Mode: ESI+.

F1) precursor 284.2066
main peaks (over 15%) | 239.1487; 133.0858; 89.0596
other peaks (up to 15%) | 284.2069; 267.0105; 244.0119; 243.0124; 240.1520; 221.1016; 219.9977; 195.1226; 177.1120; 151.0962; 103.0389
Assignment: Tentatively 3,6,9,12,15-Pentaoxaheptadecan-1-ol, CCOCCOCCOCCOCCOCCO (C12H26O6, [M+NH4]+). Likely class: Organooxygen compounds. Retention time: 0.8 min.
Structure candidates for C12H26O6 [M+NH4]+, most likely first: 54% 3,6,9,12,15-Pentaoxaheptadecan-1-ol, CCOCCOCCOCCOCCOCCO; 46% not listed
Peak assignments: m/z 284.2069 C12H30NO6+ precursor; m/z 239.1487 C10H23O6+; m/z 195.1226 C8H19O5+; m/z 151.0962 C6H15O4+; m/z 133.0858 C6H13O3+; m/z 103.0389 C4H7O3+; m/z 89.0596 C4H9O2+

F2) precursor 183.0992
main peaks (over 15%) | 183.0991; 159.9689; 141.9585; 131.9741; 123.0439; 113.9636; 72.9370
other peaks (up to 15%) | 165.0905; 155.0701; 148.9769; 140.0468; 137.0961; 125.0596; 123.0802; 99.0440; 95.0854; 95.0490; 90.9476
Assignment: Best ion formula, uncertain: C6H11N6O+. A better scan would help confirm this. Some main peaks are unassigned, so the spectrum may be mixed. Retention time: 0.8 min.

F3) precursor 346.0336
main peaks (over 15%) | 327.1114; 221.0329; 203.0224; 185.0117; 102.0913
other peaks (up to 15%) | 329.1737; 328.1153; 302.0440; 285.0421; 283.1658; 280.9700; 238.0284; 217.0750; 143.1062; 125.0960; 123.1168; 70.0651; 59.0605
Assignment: Reads as iron adduct ion (FeC12H18O8+). A better scan would help confirm this. Retention time: 0.8 min.

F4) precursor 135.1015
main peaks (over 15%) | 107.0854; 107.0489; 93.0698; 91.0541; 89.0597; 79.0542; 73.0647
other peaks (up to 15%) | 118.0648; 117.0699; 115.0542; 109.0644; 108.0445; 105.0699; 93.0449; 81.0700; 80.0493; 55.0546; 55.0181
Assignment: Ion C6H15O3+, likely [M+H]+ of C6H14O3; structure open. Retention time: 0.8 min.

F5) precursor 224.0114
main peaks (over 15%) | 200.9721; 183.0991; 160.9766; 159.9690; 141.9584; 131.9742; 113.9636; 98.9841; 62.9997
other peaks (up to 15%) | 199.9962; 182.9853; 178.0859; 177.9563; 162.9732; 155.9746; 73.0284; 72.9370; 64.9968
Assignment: Reads as iron adduct ion (FeC7H10N3O2+). Retention time: 0.8 min.

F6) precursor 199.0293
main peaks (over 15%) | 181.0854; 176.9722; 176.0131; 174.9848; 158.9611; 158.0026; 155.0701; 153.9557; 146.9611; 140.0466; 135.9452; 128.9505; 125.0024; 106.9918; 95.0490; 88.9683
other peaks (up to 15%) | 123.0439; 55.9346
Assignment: Fragments with one fitting formula: 123.0439 C7H7O2+. No confident formula. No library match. Retention time: 0.8 min.

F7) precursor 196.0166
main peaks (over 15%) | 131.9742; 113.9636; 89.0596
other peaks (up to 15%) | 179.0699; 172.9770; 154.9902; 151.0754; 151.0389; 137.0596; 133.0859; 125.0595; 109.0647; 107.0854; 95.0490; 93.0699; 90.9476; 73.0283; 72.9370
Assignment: Reads as iron adduct ion (FeC6H10N3O+). Retention time: 0.8 min.

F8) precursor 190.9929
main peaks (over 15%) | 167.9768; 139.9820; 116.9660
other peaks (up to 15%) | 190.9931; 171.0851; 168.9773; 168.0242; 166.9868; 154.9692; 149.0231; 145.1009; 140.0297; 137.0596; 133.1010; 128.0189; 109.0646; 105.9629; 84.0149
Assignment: Likely inorganic or metal-containing ion. Retention time: 0.9 min.

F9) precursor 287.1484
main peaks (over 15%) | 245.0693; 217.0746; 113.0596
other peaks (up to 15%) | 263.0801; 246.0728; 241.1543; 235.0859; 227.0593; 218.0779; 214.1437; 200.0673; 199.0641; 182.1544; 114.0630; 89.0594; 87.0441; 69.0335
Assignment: [M+H]+ of C14H22O6, probably C=C(C)C(=O)OCCOCCOCCOC(=O)C(=C)C. Retention time: 0.9 min.
Structure candidates for C14H22O6 [M+H]+, most likely first: 75% C=C(C)C(=O)OCCOCCOCCOC(=O)C(=C)C; 25% not listed
Peak assignments: m/z 113.0596 C6H9O2+ (piece *CCOC(=O)C(=C)C); m/z 87.0441 C4H7O2+ (piece *OC(=O)C(=C)C); m/z 69.0335 C4H5O+ (piece *C(=O)C(=C)C)

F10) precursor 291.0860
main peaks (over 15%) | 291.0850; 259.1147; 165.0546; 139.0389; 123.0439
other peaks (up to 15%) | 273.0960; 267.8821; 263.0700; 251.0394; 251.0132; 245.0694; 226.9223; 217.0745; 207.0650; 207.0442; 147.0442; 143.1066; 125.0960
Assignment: [M+H]+ of C15H14O6, probably epicatechin, Oc1cc(O)c2c(c1)OC(c1ccc(O)c(O)c1)C(O)C2. Retention time: 0.9 min.
Structure candidates for C15H14O6 [M+H]+, most likely first: 77% epicatechin, Oc1cc(O)c2c(c1)OC(c1ccc(O)c(O)c1)C(O)C2; 3% Oc1cc(O)c(CC2OC2c2ccc(O)c(O)c2)c(O)c1; 20% not listed
Peak assignments: m/z 291.0850 C15H15O6+ precursor; m/z 207.0650 C11H11O4+; m/z 165.0546 C9H9O3+; m/z 147.0442 C9H7O2+; m/z 139.0389 C7H7O3+; m/z 123.0439 C7H7O2+

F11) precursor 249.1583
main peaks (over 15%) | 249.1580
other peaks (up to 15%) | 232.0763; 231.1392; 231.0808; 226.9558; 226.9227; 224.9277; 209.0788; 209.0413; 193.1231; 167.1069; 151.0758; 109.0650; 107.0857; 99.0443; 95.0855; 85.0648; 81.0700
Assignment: Fragments with one fitting formula: 167.1069 C10H15O2+, 151.0758 C9H11O2+, 109.0650 C7H9O+, 107.0857 C8H11+, 99.0443 C5H7O2+, 95.0855 C7H11+, 85.0648 C5H9O+, 81.0700 C6H9+. No confident formula. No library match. Retention time: 0.9 min.

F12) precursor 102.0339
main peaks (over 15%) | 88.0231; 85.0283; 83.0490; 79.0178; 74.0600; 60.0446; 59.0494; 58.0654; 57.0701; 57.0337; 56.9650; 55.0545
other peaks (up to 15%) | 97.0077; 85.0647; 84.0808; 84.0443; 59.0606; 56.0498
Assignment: No confident formula. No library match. Retention time: 0.9 min.

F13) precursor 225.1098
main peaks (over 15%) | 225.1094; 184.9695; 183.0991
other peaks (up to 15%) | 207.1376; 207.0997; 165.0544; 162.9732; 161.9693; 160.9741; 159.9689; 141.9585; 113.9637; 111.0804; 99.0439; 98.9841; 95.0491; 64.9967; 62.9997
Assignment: Best ion formula, uncertain: C10H18NaO4+. A better scan would help confirm this. Retention time: 0.9 min.

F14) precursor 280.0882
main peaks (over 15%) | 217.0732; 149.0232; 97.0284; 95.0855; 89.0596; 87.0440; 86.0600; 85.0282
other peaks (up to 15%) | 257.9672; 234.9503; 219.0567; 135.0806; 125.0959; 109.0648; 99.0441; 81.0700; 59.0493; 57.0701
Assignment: Fragments with one fitting formula: 85.0282 C4H5O2+, 59.0493 C3H7O+, 57.0701 C4H9+. No confident formula. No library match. Retention time: 0.9 min.

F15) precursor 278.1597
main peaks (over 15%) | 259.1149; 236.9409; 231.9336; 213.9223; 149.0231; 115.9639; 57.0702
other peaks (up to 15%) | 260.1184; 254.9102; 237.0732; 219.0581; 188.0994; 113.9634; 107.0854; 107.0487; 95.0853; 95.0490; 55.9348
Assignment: Best ion formula, uncertain: C12H24NO6+. Retention time: 0.9 min.

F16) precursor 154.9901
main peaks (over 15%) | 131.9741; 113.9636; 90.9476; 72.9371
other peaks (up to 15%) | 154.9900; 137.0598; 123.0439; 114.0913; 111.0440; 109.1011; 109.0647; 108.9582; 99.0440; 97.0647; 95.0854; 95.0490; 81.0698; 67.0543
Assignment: Likely inorganic or metal-containing ion. Retention time: 0.9 min.

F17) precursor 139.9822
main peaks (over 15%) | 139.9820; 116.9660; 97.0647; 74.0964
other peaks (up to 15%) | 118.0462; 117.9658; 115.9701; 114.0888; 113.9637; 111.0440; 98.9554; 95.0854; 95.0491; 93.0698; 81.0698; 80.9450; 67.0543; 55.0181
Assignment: No confident formula. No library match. Retention time: 0.9 min.

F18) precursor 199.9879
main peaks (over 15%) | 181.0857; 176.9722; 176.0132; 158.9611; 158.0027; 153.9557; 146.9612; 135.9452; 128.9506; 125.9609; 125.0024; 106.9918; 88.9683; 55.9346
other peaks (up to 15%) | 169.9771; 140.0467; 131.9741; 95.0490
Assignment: Reads as iron adduct ion (FeC5H8N2O3+). Retention time: 0.9 min.

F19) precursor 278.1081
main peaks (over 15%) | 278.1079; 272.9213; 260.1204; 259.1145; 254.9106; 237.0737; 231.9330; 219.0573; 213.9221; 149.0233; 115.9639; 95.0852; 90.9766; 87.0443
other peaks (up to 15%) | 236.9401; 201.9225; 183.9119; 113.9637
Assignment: No confident formula. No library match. Retention time: 0.9 min.

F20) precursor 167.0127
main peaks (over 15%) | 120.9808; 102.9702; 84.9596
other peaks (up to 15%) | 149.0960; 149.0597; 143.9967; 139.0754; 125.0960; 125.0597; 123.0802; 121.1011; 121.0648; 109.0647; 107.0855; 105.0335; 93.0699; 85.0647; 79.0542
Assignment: Likely inorganic or metal-containing ion. A better scan would help confirm this. Retention time: 0.9 min.

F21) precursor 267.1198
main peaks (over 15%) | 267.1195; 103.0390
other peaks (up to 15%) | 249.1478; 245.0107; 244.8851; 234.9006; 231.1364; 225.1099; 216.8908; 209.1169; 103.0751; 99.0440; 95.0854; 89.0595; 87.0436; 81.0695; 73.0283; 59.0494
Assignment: Ion C12H20NaO5+, likely [M+Na]+ of C12H20O5; structure open. A better scan would help confirm this. Retention time: 0.9 min.
Peak assignments: m/z 267.1195 C12H20NaO5+ precursor; m/z 225.1099 C10H18NaO4+; m/z 209.1169 C12H17O3+; m/z 103.0751 C5H11O2+; m/z 103.0390 C4H7O3+; m/z 99.0440 C5H7O2+; m/z 95.0854 C7H11+; m/z 89.0595 C4H9O2+; m/z 87.0436 C4H7O2+; m/z 81.0695 C6H9+; m/z 73.0283 C3H5O2+; m/z 59.0494 C3H7O+

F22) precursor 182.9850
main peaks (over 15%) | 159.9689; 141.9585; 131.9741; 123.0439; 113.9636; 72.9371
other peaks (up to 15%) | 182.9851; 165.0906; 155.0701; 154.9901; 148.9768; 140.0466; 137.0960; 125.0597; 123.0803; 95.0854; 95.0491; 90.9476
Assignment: Reads as iron adduct ion (FeC5H7N2O2+). A better scan would help confirm this. Retention time: 0.9 min.

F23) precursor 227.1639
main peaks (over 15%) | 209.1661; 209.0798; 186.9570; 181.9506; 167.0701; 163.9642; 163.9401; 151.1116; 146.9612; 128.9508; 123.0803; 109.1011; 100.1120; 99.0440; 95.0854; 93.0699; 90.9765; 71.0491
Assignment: Ion C13H23O3+, likely [M+H]+ of C13H22O3; structure open. Retention time: 1.0 min.

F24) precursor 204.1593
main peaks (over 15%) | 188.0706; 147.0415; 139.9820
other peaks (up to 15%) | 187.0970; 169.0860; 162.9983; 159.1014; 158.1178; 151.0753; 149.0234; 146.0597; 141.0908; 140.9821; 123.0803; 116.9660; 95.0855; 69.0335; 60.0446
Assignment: Best ion formula, uncertain: C10H22NO3+. A better scan would help confirm this. Some main peaks are unassigned, so the spectrum may be mixed. Retention time: 1.0 min.

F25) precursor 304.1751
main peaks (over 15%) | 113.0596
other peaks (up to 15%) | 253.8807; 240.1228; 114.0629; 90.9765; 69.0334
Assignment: [M+NH4]+ of C14H22O6, probably C=C(C)C(=O)OCCOCCOCCOC(=O)C(=C)C. Retention time: 1.0 min.
Structure candidates for C14H22O6 [M+NH4]+, most likely first: 75% C=C(C)C(=O)OCCOCCOCCOC(=O)C(=C)C; 25% not listed
Peak assignments: m/z 113.0596 C6H9O2+ (piece *CCOC(=O)C(=C)C)

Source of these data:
Source given for the study: built environment
Mass spectrometer: Q Exactive
Preparation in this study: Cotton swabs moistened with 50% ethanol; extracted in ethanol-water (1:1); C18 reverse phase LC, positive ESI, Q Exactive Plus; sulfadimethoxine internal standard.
Extract: 50% ethanol
Material: leather surface swab
Method: C18 positive ESI Q Exactive Plus
Surface location: couch_Rarmrest
Setting: research building
Data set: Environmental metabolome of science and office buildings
Keywords: built environment
Accession: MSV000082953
